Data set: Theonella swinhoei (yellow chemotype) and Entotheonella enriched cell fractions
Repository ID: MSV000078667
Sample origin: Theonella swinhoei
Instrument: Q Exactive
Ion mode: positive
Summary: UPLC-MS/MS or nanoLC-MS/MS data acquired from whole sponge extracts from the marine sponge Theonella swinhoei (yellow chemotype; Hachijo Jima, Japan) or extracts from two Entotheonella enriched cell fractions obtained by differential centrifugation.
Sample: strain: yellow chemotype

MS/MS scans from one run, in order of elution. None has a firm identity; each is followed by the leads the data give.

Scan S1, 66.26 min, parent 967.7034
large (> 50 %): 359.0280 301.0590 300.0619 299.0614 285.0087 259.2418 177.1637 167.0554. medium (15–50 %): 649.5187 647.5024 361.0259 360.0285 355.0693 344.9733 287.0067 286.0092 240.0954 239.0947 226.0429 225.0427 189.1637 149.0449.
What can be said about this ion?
Reads as siloxane background ion. (p = 0.95)

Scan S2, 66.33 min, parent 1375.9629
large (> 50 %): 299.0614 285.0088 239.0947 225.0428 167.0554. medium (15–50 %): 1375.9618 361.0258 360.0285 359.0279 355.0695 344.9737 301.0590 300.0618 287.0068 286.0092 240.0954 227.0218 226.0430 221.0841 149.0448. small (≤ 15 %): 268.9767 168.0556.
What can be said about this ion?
Reads as siloxane background ion. (p = 0.95)

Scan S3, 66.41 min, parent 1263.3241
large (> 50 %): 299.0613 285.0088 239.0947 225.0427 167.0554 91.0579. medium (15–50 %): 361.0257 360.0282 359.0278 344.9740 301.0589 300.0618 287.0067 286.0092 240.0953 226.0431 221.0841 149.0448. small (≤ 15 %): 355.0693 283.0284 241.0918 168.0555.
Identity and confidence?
Reads as siloxane background ion. (p = 0.95)

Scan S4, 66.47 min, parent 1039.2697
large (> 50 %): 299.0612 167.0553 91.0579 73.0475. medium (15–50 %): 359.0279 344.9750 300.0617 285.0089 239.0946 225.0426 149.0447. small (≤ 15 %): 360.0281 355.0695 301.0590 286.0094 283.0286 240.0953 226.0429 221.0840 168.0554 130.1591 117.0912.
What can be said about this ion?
Reads as siloxane background ion. (p = 0.95)

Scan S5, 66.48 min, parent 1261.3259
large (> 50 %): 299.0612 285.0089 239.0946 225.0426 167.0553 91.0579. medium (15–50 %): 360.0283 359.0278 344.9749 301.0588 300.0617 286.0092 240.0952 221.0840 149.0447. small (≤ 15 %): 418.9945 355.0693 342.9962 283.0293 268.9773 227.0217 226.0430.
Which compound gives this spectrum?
Reads as siloxane background ion. (p = 0.95)

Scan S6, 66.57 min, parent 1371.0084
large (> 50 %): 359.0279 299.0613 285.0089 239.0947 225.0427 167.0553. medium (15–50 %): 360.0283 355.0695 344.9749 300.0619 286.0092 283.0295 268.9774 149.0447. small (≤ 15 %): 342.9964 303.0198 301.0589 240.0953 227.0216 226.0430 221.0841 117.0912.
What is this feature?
Reads as siloxane background ion. (p = 0.95)

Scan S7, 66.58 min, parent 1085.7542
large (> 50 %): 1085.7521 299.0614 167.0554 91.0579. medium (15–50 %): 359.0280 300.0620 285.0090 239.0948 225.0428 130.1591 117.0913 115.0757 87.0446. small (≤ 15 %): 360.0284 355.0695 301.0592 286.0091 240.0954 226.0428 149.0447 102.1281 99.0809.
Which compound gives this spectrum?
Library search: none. No confident formula. Small ions: 130.1591 C8H20N+, 102.1281 C6H16N+, 87.0446 C4H7O2+.

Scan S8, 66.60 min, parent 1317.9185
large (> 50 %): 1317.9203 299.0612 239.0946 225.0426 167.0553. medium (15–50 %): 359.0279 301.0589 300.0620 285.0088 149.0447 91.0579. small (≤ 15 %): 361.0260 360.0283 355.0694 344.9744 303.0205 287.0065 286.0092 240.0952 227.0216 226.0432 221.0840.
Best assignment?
Reads as siloxane background ion. (p = 0.95)

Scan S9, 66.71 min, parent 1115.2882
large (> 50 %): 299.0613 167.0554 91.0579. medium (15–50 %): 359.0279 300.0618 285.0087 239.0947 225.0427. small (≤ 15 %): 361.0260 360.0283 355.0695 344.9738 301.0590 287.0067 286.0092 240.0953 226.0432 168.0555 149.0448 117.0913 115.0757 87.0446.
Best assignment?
Reads as siloxane background ion. (p = 0.95)

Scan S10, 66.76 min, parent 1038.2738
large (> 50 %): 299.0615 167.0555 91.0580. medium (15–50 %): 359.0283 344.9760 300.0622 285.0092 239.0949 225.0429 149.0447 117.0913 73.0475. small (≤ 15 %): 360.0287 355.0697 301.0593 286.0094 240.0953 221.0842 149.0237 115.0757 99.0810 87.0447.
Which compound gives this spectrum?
Reads as siloxane background ion. (p = 0.95)

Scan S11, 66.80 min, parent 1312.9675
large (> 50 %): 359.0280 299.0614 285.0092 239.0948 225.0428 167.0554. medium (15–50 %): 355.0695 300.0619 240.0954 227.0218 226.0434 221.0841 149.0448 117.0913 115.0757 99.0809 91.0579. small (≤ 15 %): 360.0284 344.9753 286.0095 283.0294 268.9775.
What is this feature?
Reads as siloxane background ion. (p = 0.95)

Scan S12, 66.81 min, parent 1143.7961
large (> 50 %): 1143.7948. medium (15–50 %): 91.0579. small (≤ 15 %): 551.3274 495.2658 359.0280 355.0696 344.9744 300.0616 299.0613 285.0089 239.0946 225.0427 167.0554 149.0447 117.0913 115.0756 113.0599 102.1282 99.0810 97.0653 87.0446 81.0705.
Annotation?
Reads as siloxane background ion. (p = 0.95)

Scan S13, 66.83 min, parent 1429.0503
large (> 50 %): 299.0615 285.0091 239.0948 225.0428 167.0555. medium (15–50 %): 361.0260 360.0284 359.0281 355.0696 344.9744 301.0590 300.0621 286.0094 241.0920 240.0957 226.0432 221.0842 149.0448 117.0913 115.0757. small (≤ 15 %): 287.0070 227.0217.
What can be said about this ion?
Reads as siloxane background ion. A better scan would help confirm this. (p = 0.93)

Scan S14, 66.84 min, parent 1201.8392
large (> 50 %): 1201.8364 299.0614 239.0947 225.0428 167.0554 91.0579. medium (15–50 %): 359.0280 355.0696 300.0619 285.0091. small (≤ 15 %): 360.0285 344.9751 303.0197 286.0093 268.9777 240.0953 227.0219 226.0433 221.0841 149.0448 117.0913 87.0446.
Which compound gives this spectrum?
Reads as siloxane background ion. (p = 0.95)

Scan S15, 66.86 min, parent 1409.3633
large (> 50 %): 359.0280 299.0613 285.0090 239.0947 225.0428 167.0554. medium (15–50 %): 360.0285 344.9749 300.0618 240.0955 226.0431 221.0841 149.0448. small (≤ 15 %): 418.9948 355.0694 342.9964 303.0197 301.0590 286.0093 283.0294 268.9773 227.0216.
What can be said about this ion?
Reads as siloxane background ion. (p = 0.95)

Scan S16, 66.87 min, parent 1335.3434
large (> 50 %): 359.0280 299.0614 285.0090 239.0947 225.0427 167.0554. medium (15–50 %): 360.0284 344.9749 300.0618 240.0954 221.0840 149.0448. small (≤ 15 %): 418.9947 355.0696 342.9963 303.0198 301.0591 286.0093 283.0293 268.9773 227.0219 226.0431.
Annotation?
Reads as siloxane background ion. (p = 0.95)

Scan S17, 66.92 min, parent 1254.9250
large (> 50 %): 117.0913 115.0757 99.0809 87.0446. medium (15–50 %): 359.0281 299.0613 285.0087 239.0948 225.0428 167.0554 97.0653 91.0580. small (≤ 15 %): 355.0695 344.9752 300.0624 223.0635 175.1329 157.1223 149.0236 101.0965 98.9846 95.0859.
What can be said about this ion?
Ion formula probably C63H132NO22+. The call may need more than this one scan. (p = 0.53).
Peaks: 285.0087 C7H9O12+; 175.1329 C9H19O3+; 167.0554 C5H11O6+; 157.1223 C9H17O2+; 117.0913 C6H13O2+; 115.0757 C6H11O2+; 101.0965 C6H13O+; 99.0809 C6H11O+; 97.0653 C6H9O+; 95.0859 C7H11+; 87.0446 C4H7O2+

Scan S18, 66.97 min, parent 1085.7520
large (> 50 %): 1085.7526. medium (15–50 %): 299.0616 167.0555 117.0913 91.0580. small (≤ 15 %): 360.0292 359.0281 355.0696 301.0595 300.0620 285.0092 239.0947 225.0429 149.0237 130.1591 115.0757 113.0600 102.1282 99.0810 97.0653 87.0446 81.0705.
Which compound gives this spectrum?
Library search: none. No confident formula. Small ions: 130.1591 C8H20N+, 102.1282 C6H16N+, 87.0446 C4H7O2+, 81.0705 C6H9+.

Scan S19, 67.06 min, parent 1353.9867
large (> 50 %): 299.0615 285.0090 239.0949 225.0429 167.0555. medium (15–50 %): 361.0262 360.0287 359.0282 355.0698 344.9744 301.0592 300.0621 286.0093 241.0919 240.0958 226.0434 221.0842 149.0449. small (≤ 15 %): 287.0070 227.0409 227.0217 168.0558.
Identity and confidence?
Reads as siloxane background ion. (p = 0.95)

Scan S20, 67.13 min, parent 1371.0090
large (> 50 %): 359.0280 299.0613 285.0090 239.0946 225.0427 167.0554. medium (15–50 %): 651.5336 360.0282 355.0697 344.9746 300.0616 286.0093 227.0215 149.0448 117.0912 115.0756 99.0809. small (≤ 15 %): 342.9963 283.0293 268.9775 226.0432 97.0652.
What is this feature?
Reads as siloxane background ion. (p = 0.95)

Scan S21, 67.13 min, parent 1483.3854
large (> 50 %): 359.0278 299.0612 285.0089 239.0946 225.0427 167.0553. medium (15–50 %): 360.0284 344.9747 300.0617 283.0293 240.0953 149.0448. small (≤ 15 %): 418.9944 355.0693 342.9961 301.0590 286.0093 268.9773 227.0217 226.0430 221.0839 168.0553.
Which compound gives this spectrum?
Reads as siloxane background ion. (p = 0.95)

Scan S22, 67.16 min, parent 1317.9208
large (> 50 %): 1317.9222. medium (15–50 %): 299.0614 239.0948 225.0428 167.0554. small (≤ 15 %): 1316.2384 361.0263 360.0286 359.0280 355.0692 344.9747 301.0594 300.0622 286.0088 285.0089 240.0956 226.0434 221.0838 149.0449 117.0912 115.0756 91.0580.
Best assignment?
Reads as siloxane background ion. (p = 0.95)
